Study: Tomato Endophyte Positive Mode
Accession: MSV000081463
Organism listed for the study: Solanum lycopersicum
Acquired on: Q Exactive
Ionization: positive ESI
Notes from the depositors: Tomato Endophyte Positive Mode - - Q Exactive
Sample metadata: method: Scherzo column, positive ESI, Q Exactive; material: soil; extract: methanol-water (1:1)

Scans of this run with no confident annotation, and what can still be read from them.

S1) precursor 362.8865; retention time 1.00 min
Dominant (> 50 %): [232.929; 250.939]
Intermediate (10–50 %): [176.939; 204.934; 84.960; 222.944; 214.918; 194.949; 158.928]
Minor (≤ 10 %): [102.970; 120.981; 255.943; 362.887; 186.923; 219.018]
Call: Likely inorganic or metal-containing ion. Estimated probability 0.80.

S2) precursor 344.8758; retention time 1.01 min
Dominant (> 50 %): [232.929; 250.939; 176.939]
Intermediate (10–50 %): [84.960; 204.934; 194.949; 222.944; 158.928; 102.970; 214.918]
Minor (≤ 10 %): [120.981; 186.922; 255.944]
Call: Likely inorganic or metal-containing ion. Estimated probability 0.80.

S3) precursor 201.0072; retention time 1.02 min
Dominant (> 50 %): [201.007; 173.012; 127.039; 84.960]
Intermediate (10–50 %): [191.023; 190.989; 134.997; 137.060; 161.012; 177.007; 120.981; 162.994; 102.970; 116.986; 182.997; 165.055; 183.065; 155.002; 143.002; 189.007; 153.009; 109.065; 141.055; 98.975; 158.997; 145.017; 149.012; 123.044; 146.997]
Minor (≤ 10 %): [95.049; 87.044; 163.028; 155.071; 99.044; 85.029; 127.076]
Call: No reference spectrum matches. No confident formula. Mass differences fit H2O to 182.997, CO to 173.012, C2H2O to 158.997, CH2O2 to 155.002. By mass alone: 127.039 C6H7O3+, 85.029 C4H5O2+.

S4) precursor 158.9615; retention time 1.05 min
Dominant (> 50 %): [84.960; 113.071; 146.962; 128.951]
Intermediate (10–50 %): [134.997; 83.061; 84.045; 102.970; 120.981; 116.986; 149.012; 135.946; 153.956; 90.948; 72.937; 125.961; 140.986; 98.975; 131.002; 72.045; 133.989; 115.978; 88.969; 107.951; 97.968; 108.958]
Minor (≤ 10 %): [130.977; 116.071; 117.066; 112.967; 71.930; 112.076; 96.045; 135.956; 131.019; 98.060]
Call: Likely inorganic or metal-containing ion. This scan alone may not settle the call. Estimated probability 0.78.

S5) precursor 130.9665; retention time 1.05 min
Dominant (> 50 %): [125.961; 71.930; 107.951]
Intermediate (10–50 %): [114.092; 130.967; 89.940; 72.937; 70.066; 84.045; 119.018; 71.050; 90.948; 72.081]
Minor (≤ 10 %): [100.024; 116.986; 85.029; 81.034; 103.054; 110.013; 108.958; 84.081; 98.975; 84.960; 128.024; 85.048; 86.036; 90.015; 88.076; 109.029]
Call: Likely inorganic or metal-containing ion. Estimated probability 0.80.

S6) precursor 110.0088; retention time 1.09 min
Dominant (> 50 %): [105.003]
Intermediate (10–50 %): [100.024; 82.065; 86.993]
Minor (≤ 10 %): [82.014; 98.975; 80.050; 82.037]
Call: Reads as magnesium adduct ion (MgC3H4NO2+). Estimated probability 0.96.

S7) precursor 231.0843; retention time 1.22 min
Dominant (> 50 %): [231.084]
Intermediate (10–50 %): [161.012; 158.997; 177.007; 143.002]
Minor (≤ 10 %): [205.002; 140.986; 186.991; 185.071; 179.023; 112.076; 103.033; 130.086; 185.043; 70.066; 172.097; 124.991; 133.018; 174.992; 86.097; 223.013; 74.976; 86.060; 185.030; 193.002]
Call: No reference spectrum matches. No confident formula. By mass alone: 70.066 C4H8N+.

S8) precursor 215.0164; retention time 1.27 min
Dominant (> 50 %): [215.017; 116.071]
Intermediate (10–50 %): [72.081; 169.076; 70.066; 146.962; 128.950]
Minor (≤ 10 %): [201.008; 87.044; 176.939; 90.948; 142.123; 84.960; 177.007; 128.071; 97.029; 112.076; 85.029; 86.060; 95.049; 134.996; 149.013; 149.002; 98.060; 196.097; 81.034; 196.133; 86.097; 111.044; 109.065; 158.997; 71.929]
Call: Likely inorganic or metal-containing ion. This scan alone may not settle the call. Estimated probability 0.78.
